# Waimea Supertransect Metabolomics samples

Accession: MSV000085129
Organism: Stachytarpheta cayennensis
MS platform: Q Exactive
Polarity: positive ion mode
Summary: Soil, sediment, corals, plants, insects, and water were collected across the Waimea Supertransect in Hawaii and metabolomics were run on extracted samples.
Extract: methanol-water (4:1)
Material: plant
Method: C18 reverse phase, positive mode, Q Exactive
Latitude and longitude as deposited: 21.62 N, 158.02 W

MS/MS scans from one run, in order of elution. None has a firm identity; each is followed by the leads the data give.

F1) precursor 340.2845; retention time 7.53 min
Dominant: 340.2842 [C20H38NO3+ precursor] | Major: 298.2732 280.2632 [C18H34NO+ (C2H4O2 lost)] | Minor: 263.2365 [C18H31O+ (C2H7NO2 lost)] 142.1589 [C9H20N+ (C11H18O3 lost)] 109.1013 [C8H13+] 97.1015 [C7H13+] 95.0859 [C7H11+] 83.0859 [C6H11+] 81.0704 [C6H9+]
Annotation: Composition C20H38NO3+; not identified further. Confidence 1.00.

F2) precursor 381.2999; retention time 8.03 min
Dominant: 289.2522 [C20H33O+ (C3H8O3 lost)] 271.2416 [C20H31+ (C3H10O4 lost)] 121.1013 [C9H13+] 95.0860 [C7H11+] 93.0703 [C7H9+] 81.0704 [C6H9+] | Major: 135.1167 [C10H15+] 131.0855 [C10H11+] 109.1015 [C8H13+] 107.0858 [C8H11+]
Annotation: C23H41O4+; most likely C23H40O4 as [M+H]+. No structure assigned. Confidence 0.96.

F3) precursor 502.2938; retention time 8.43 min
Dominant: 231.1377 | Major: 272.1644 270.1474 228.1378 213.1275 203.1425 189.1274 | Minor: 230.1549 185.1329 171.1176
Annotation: Fragments with one fitting formula: 171.1176 C13H15+. Ranked ion formulas (unconfirmed): C24H44N3O6S+ 0.15; C25H45NO7P+ 0.10. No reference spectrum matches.

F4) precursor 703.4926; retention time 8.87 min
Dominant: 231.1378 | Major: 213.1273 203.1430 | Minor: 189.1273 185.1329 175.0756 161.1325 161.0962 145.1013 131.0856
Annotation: Ranked ion formulas (unconfirmed): C45H67O6+ 0.79. Top candidate: [M+H]+ of C45H66O6. If C45H67O6+: peaks explained: 231.1378 C15H19O2+, 213.1273 C15H17O+, 203.1430 C14H19O+, 189.1273 C13H17O+, 185.1329 C14H17+, 175.0756 C11H11O2+, 161.1325 C12H17+, 161.0962 C11H13O+, 145.1013 C11H13+, 131.0856 C10H11+. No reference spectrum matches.

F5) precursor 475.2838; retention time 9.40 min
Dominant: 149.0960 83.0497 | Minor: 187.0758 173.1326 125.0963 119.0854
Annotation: Fragments with one fitting formula: 149.0960 C10H13O+, 83.0497 C5H7O+. No confident formula. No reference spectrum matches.

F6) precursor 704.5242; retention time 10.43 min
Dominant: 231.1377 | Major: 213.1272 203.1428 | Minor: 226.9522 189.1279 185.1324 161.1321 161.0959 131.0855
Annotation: Ranked ion formulas (unconfirmed): C45H70NO5+ 0.55; C38H75NO8P+ 0.15. If C45H70NO5+: fragment formulas: 231.1377 C15H19O2+, 213.1272 C15H17O+, 203.1428 C14H19O+, 189.1279 C13H17O+, 185.1324 C14H17+, 161.1321 C12H17+, 161.0959 C11H13O+, 131.0855 C10H11+. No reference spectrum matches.

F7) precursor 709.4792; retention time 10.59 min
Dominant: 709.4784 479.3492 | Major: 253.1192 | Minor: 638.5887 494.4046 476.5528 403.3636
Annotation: Ranked ion formulas (unconfirmed): C42H65N2O7+ 0.09. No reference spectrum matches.

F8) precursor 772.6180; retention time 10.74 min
Dominant: 133.0860 [C6H13O3+] 89.0602 [C4H9O2+] | Minor: 310.1714 226.9514 177.1123 [C8H17O4+] 117.0912 [C6H13O2+] 111.1169 [C8H15+] 97.1015 [C7H13+] 87.0446 [C4H7O2+] 85.1016 [C6H13+]
Annotation: [M+NH4]+ of C40H82O12; probably CCCCCCCCCCCCCCCCCCOCCOCCOCCOCCOCCOCCOCCOCCOCCOCCOCCO or a near isomer. Confidence 0.72.
Structure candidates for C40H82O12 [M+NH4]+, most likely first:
- 72% CCCCCCCCCCCCCCCCCCOCCOCCOCCOCCOCCOCCOCCOCCOCCOCCOCCO
- 28% other

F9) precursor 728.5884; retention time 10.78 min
Dominant: 89.0602 | Major: 133.0859 85.1017 [C6H13+] | Minor: 177.1120 117.0916 [C6H13O2+] 97.1016 [C7H13+] 87.0446 [C4H7O2+]
Annotation: Tentatively CCCCCCCCCCCCCCCCCCOCCOCCOCCOCCOCCOCCOCCOCCOCCOCCO or a related isomer (C38H78O11, [M+NH4]+). Confidence 0.51.
Structure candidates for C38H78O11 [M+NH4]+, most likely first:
- 51% CCCCCCCCCCCCCCCCCCOCCOCCOCCOCCOCCOCCOCCOCCOCCOCCO
- 49% other

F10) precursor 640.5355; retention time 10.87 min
Dominant: 89.0602 | Major: 133.0859 | Minor: 310.2084 283.2638 [C18H35O2+] 177.1122 117.0913 [C6H13O2+] 97.1017 [C7H13+] 87.0447 [C4H7O2+] 85.1017 [C6H13+] 83.0862 [C6H11+]
Annotation: Tentatively CCCCCCCCCCCCCCCCCCOCCOCCOCCOCCOCCOCCOCCOCCO or a related isomer (C34H70O9, [M+NH4]+). Confidence 0.61.
Structure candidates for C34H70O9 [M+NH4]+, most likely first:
- 61% CCCCCCCCCCCCCCCCCCOCCOCCOCCOCCOCCOCCOCCOCCO
- 39% other

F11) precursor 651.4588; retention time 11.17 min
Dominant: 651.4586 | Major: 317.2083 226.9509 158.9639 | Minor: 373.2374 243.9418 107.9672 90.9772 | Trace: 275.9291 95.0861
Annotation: Fragments with one fitting formula: 95.0861 C7H11+. No confident formula. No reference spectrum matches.

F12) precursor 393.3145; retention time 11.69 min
Dominant: 393.3148 [C28H41O+ precursor] 268.1818 [C19H24O+•] | Minor: 269.1897 [C19H25O+ (C9H16 lost)] 267.1750 [C19H23O+ (C9H18 lost)] 253.1586 [C18H21O+ (C10H20 lost)] 224.1571 209.1328 [C16H17+ (C12H24O lost)] 169.1000 95.0861 [C7H11+] 83.0861 [C6H11+]
Annotation: [M+H]+ of C28H40O; best candidate, uncertain: Ergosta-4,6,8(14),22-tetraen-3-one, CC(C)C(C)C=CC(C)C1CCC2=C3C=CC4=CC(=O)CCC4(C)C3CCC21C. Confidence 0.51.
Structure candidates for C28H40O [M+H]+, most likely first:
- 51% Ergosta-4,6,8(14),22-tetraen-3-one, CC(C)C(C)C=CC(C)C1CCC2=C3C=CC4=CC(=O)CCC4(C)C3CCC21C
- 49% other

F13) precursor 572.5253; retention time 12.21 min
Dominant: 554.5146 [C34H68NO4+ (H2O lost)] 282.2787 [C18H36NO+] 264.2683 [C18H34N+] | Major: 300.2888 265.2531 [C18H33O+] 252.2698 [C17H34N+] | Minor: 536.5052 [C34H66NO3+ (2 H2O lost)] 270.2785 95.0862 [C7H11+] 86.0606 [C4H8NO+]
Annotation: Tentatively the lipid Cer 34:0;O4 (C34H69NO5, [M+H]+). Confidence 0.56.

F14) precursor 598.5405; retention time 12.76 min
Dominant: 580.5293 [C36H70NO4+ (H2O lost)] 280.2631 [C18H34NO+] 262.2525 [C18H32N+] | Major: 562.5187 [C36H68NO3+ (2 H2O lost)] 298.2733 226.9513 133.1014 [C10H13+] 95.0861 [C7H11+] 90.9770 81.0705 [C6H9+]
Annotation: Likely the lipid Cer 36:1;O4 (C36H71NO5, [M+H]+). Confidence 0.72.
